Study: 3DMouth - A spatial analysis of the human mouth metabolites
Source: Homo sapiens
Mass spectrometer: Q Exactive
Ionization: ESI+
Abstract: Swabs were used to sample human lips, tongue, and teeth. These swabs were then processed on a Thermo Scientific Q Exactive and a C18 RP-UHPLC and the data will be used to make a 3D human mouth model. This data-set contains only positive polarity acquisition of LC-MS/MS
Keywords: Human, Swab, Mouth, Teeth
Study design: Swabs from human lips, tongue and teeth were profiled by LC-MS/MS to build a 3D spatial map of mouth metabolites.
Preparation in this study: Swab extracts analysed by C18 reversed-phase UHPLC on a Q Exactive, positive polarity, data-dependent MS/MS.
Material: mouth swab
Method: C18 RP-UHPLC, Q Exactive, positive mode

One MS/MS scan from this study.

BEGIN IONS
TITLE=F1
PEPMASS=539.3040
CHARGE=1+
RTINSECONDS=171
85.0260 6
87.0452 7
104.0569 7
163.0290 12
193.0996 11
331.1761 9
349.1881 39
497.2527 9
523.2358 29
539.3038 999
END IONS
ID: Composition C23H48NaO12+; not identified further. Another ion of the same compound would help confirm this.
